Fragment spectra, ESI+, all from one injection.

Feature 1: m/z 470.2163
| 67.0547 | 16 | <C5H7+>
| 69.0702 | 10 | <C5H9+>
| 71.0493 | 17 | <C4H7O+>
| 79.0544 | 11 | <C6H7+>
| 81.0700 | 29 | <C6H9+>
| 83.0855 | 10 | <C6H11+>
| 87.0440 | 11 | <C4H7O2+>
| 89.0597 | 20 |
| 91.0542 | 22 | <C7H7+>
| 93.0700 | 18 | <C7H9+>
| 95.0856 | 26 | <C7H11+>
| 105.0699 | 28 | <C8H9+>
| 107.0857 | 22 | <C8H11+>
| 109.1013 | 16 | <C8H13+>
| 119.0856 | 29 | <C9H11+>
| 121.1013 | 15 | <C9H13+>
| 131.0854 | 11 | <C10H11+>
| 133.1013 | 21 |
| 135.1166 | 11 | <C10H15+>
| 137.0597 | 66 | <C8H9O2+>
| 145.1008 | 10 | <C11H13+>
| 147.1169 | 63 | <C11H15+>
| 148.1203 | 12 |
| 159.1164 | 10 | <C12H15+>
| 215.0715 | 13 | <C13H11O3+>
| 321.1119 | 32 | <C20H17O4+>
| 339.1230 | 100 | <C20H19O5+>
| 349.1594 | 17 |
| 349.1978 | 10 |
| 401.1306 | 63 |
| 409.1758 | 28 |
| 410.1860 | 11 |
| 424.1459 | 17 |
| 425.2003 | 10 |
| 443.2107 | 41 |
| 461.2206 | 23 |
Best ion formula, uncertain: C26H32NO7+. RT = 303 s

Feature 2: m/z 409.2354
| 57.0341 | 5 | <C3H5O+>
| 57.0704 | 12 | <C4H9+>
| 67.0546 | 11 | <C5H7+>
| 69.0703 | 10 | <C5H9+>
| 79.0542 | 5 | <C6H7+>
| 81.0700 | 24 | <C6H9+>
| 83.0857 | 6 | <C6H11+>
| 84.0809 | 5 |
| 85.0650 | 5 | <C5H9O+>
| 89.0596 | 10 |
| 93.0699 | 13 | <C7H9+>
| 95.0856 | 24 | <C7H11+>
| 105.0702 | 9 | <C8H9+>
| 107.0854 | 20 | <C8H11+>
| 109.1012 | 16 | <C8H13+>
| 119.0854 | 14 | <C9H11+>
| 121.1014 | 14 | <C9H13+>
| 131.0856 | 5 | <C10H11+>
| 133.1012 | 10 |
| 137.0961 | 5 | <C9H13O+>
| 141.1275 | 5 | <C9H17O+>
| 145.1013 | 5 | <C11H13+>
| 147.1172 | 14 | <C11H15+>
| 149.0970 | 5 | <C10H13O+>
| 149.1323 | 5 | <C11H17+>
| 159.1171 | 5 | <C12H15+>
| 161.1329 | 11 | <C12H17+>
| 171.1380 | 100 | <C10H19O2+>
| 172.1416 | 12 |
| 181.1595 | 9 | <C12H21O+>
| 241.1794 | 22 | <C14H25O3+>
| 242.1835 | 4 |
| 287.1161 | 5 |
| 289.1761 | 21 | <C16H26NaO3+>
| 349.1621 | 6 |
| 349.1987 | 44 |
Tentatively Bufalin, CC12CCC(O)CC1CCC1C2CCC2(C)C(c3ccc(=O)oc3)CCC12O or a related isomer (C24H34O4, [M+Na]+). RT = 306 s.
Possible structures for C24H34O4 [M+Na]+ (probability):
  Bufalin, CC12CCC(O)CC1CCC1C2CCC2(C)C(c3ccc(=O)oc3)CCC12O, p=26%
  something else, p=74%

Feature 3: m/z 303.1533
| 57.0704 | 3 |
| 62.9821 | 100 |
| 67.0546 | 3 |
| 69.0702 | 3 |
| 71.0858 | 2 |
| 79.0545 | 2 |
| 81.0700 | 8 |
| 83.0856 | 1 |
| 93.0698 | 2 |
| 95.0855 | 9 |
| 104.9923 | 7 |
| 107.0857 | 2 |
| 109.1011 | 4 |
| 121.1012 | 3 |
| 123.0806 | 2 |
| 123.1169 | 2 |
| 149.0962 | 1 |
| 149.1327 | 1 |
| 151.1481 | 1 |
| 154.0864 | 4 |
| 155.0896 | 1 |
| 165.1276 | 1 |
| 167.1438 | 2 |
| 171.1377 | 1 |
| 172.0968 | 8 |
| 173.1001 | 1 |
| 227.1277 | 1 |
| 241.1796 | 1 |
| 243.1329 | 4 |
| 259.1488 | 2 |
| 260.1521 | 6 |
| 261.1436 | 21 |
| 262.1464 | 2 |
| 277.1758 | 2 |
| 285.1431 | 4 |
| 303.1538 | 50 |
Losses from the precursor: C2H2O to 261.1436. Low-mass fragments fit 95.0855 C7H11+, 81.0700 C6H9+. No confident formula. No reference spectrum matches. RT = 308 s

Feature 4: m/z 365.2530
| 55.0547 | 1 |
| 56.9653 | 2 |
| 57.0703 | 12 | <C4H9+>
| 67.0546 | 2 |
| 71.0858 | 5 | <C5H11+>
| 81.0700 | 4 |
| 83.0856 | 2 |
| 85.1012 | 1 |
| 89.0597 | 2 |
| 93.0698 | 1 |
| 95.0855 | 3 |
| 107.0855 | 2 |
| 109.1012 | 2 |
| 121.1011 | 2 |
| 124.9522 | 2 |
| 141.1272 | 3 |
| 145.0880 | 4 |
| 154.0935 | 2 |
| 158.0775 | 1 |
| 163.1481 | 3 |
| 167.0830 | 4 |
| 171.1380 | 100 | <C10H19O2+>
| 172.1412 | 5 |
| 181.1586 | 5 | <C12H21O+>
| 199.1691 | 2 |
| 237.1152 | 1 |
| 241.1797 | 16 |
| 242.1827 | 3 |
| 255.1265 | 15 |
| 256.1301 | 2 |
| 273.1369 | 10 |
| 274.1403 | 1 |
| 297.1364 | 4 |
| 305.1029 | 4 |
| 335.2059 | 1 |
| 344.2104 | 1 |
C18H37O7+; most likely C18H36O7 as [M+H]+. No structure assigned. Class: Fatty Acyls. RT = 309 s.
Possible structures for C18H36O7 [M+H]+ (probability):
  CCCCC(CC)C(=O)OCCOCCOCCOCCOCCO, p=38%
  something else, p=62%

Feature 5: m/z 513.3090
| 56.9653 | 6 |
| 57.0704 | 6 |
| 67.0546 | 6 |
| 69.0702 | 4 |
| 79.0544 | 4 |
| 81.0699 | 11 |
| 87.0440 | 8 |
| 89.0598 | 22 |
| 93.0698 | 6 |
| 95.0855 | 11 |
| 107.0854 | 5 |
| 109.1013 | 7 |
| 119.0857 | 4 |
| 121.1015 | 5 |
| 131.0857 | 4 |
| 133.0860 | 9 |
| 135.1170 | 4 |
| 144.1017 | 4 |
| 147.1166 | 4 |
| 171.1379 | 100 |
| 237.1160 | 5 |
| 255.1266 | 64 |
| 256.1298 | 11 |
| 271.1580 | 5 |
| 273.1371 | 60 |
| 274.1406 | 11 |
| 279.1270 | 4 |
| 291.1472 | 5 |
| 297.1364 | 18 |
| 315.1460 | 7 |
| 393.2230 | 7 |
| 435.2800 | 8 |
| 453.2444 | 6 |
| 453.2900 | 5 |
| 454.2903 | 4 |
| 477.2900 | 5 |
Low-mass fragments fit 109.1013 C8H13+, 107.0854 C8H11+, 95.0855 C7H11+, 93.0698 C7H9+, 89.0598 C4H9O2+, 87.0440 C4H7O2+, 81.0699 C6H9+, 67.0546 C5H7+, 57.0704 C4H9+. No confident formula. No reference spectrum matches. RT = 310 s

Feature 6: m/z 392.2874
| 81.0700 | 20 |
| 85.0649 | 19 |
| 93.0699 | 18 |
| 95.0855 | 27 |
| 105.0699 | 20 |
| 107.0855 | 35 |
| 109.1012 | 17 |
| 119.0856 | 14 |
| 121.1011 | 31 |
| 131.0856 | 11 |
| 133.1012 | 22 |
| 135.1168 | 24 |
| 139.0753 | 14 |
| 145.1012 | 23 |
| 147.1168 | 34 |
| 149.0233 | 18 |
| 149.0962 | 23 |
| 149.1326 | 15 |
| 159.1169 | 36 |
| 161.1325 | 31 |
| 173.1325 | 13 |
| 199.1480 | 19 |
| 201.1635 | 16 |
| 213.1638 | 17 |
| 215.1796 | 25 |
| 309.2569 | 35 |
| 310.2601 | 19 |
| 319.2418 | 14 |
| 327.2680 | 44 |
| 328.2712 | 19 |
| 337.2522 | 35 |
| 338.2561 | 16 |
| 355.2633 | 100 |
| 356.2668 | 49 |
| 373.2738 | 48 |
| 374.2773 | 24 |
[M+H]+ of C24H38O4; probably 12-Ketolithocholic acid, CC(CCC(=O)O)C1CCC2C3CCC4CC(O)CCC4(C)C3CC(=O)C12C or a near isomer. Class: Steroids and steroid derivatives. What was isolated is the M+1 isotope of that ion. RT = 315 s

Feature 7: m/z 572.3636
| 57.0704 | 3 |
| 59.0497 | 2 |
| 67.0546 | 2 |
| 69.0702 | 2 |
| 81.0700 | 2 |
| 87.0443 | 4 | <C4H7O2+>
| 89.0598 | 13 | <C4H9O2+>
| 93.0701 | 2 |
| 95.0855 | 2 |
| 103.0390 | 12 | <C4H7O3+>
| 107.0858 | 2 |
| 109.1012 | 2 |
| 119.0855 | 1 |
| 121.1013 | 2 |
| 133.0859 | 8 |
| 133.1011 | 1 |
| 145.1015 | 1 |
| 171.1381 | 100 | <C10H19O2+>
| 172.1415 | 5 |
| 177.1116 | 2 |
| 211.1694 | 2 |
| 447.3462 | 2 |
Tentatively CCCCCCCC(=O)OCCOCCOCCOCCOCCOCCOCCOCCOCC(=O)O (C26H50O12, [M+NH4]+). Class: Carboxylic acids and derivatives. RT = 318 s.
Possible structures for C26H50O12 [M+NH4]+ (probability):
  CCCCCCCC(=O)OCCOCCOCCOCCOCCOCCOCCOCCOCC(=O)O, p=66%
  CCCCC(CC)C(=O)OCCOCCOCCOCCOCCOCCOCCOCCOCC(=O)O, p=4%
  something else, p=30%

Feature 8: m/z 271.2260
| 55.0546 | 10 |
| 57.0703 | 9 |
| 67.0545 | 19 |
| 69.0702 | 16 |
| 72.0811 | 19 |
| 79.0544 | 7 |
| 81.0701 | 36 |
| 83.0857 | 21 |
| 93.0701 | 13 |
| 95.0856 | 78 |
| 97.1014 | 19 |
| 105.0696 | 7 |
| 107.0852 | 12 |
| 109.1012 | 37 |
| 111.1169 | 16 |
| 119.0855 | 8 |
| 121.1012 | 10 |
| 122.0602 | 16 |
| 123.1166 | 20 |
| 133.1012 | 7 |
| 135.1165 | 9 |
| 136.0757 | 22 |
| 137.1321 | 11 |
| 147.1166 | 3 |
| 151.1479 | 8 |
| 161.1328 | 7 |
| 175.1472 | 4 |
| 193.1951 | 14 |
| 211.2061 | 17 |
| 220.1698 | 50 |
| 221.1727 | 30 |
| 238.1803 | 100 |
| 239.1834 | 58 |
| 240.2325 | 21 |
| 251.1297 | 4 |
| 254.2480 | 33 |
Best ion formula, uncertain: C16H31O3+. RT = 323 s

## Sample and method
Species: Homo sapiens
Instrument: Q Exactive
Study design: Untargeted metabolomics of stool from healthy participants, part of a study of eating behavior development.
Material: stool
Extract: ethanol-water (9:1)
Method: C18 RP-UHPLC, Q Exactive, positive mode
Clinical group: healthy
Study: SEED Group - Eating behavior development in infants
